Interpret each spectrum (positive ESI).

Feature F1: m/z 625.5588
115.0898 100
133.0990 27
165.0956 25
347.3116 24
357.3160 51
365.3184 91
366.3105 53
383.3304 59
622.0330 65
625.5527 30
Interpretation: Tentative composition C37H73N2O5+. This scan alone may not settle the call. RT = 13.2 min

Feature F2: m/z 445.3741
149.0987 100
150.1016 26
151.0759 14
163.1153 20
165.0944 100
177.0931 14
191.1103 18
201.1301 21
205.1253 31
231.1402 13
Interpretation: Formula candidates: C26H53O3S+ (score 0.10, explains 87%). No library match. RT = 12.2 min

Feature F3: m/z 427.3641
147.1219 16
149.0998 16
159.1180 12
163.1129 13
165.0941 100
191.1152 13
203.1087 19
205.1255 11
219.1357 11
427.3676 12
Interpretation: No formula scored well. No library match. RT = 12.1 min

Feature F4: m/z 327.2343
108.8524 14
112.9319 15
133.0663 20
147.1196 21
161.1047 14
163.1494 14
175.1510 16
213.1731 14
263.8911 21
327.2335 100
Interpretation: Tentative composition C22H31O2+. This scan alone may not settle the call. Much of the strong signal is not assigned to this ion. RT = 11.9 min

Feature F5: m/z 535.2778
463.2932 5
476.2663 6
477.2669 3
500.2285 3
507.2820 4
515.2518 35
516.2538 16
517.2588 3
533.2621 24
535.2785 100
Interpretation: Mass differences fit CO to 507.2820. Formula candidates: C25H43O12+ (score 0.10, explains 90%). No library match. RT = 12.4 min

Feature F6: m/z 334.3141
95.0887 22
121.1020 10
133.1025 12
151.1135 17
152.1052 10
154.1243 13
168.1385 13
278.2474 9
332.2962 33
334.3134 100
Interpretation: Tentative composition C22H40NO+. This scan alone may not settle the call. RT = 12.7 min

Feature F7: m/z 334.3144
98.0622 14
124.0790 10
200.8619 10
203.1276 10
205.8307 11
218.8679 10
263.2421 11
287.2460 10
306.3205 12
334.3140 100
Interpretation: Tentative composition C22H40NO+. This scan alone may not settle the call. RT = 13.4 min

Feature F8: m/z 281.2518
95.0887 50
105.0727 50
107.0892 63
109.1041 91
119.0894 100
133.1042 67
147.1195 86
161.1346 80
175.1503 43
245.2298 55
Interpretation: Mass differences fit 2 H2O to 245.2298. No formula scored well. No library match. RT = 11.9 min

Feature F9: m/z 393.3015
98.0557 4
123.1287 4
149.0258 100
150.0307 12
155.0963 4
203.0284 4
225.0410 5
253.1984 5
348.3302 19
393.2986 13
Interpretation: Tentative composition C22H42NaO4+. This scan alone may not settle the call. Much of the strong signal is not assigned to this ion. RT = 13.4 min

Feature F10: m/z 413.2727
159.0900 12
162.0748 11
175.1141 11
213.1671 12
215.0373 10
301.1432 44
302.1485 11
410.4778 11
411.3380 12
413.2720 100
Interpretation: No formula scored well. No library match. RT = 13.4 min

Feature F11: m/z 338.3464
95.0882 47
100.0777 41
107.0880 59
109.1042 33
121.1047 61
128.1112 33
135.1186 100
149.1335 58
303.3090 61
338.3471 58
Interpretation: Mass differences fit H2O + NH3 to 303.3090. By mass alone: 135.1186 C10H15+. No formula scored well. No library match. RT = 13.5 min

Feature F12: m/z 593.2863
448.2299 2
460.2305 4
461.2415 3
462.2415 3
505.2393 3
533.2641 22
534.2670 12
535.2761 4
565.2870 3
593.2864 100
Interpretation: Mass differences fit CO to 565.2870, C2H4O2 to 533.2641, C5H8O4 to 461.2415. No formula scored well. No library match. RT = 12.3 min

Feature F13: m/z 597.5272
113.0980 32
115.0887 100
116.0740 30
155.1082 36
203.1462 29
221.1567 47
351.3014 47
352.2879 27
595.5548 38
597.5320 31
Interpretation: By mass alone: 155.1082 C9H15O2+, 113.0980 C7H13O+. No formula scored well. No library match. RT = 12.7 min

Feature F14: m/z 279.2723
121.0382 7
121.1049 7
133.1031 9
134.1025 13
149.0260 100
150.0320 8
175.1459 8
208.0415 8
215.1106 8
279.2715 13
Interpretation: No formula scored well. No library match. RT = 12.5 min

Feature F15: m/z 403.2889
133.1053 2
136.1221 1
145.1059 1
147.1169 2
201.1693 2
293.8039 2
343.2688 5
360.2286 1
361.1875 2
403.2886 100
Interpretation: Tentative composition C25H39O4+. This scan alone may not settle the call. RT = 11.9 min

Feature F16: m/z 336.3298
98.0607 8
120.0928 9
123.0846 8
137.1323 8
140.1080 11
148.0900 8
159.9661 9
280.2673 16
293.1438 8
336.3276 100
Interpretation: Tentative composition C22H42NO+. This scan alone may not settle the call. RT = 13.3 min

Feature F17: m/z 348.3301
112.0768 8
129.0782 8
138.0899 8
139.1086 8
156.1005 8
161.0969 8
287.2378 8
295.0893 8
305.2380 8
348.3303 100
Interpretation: Tentative composition C23H42NO+. This scan alone may not settle the call. RT = 13.4 min

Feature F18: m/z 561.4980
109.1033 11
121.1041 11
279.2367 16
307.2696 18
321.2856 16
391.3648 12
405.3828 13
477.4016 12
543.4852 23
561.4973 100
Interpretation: Mass differences fit H2O to 543.4852. No formula scored well. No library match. RT = 12.0 min

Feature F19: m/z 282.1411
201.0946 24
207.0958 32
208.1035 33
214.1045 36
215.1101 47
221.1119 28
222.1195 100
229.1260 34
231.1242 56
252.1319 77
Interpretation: Mass differences fit CH2O to 252.1319, C2H4O2 to 222.1195. No formula scored well. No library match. RT = 11.6 min

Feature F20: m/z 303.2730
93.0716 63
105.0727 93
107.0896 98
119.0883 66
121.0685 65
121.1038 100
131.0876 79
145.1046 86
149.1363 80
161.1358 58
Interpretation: By mass alone: 93.0716 C7H9+. No formula scored well. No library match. RT = 11.9 min

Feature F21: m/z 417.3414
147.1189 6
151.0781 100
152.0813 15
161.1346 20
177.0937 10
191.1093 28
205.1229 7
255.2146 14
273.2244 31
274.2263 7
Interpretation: Tentative composition C27H45O3+. This scan alone may not settle the call. Much of the strong signal is not assigned to this ion. RT = 12.7 min

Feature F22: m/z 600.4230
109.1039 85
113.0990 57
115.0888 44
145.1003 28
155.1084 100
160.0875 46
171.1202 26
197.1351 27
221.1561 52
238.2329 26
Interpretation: By mass alone: 155.1084 C9H15O2+. No formula scored well. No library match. RT = 12.7 min

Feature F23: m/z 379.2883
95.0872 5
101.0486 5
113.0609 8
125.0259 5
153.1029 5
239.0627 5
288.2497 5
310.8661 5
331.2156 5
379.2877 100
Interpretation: Tentative composition C23H39O4+. This scan alone may not settle the call. RT = 12.5 min

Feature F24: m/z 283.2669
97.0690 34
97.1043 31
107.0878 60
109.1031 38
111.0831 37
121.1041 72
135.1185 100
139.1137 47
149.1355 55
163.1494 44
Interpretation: By mass alone: 109.1031 C8H13+. No formula scored well. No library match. RT = 12.6 min

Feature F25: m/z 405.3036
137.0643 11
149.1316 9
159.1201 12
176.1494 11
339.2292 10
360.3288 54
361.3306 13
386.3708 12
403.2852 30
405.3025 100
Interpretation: No formula scored well. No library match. RT = 12.6 min

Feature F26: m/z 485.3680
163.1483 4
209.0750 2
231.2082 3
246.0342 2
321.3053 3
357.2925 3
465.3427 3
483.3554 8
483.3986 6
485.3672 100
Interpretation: Tentative composition C31H49O4+. This scan alone may not settle the call. RT = 12.1 min

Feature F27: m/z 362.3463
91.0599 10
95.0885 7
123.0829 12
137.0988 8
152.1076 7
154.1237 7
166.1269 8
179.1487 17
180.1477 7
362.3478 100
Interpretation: No formula scored well. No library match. RT = 13.3 min

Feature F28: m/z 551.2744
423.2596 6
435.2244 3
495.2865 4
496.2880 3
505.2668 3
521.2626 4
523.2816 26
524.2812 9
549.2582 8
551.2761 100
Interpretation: Mass differences fit CO to 523.2816, CH2O to 521.2626, CH2O2 to 505.2668. No formula scored well. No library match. RT = 11.6 min

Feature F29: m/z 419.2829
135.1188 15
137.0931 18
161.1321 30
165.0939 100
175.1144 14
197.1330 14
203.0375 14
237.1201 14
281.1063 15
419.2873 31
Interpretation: No formula scored well. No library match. RT = 11.8 min

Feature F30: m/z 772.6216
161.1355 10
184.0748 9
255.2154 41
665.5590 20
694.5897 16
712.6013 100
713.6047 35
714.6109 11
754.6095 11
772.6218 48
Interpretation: Mass differences fit H2O to 754.6095, C2H4O2 to 712.6013. No formula scored well. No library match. RT = 12.3 min

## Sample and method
Sample origin: Homo sapiens
MS platform: maXis
Study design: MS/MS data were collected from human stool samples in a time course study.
Material: stool
Method: maXis instrument, MS/MS
Study: Human Stool Study from Human Stool
Accession: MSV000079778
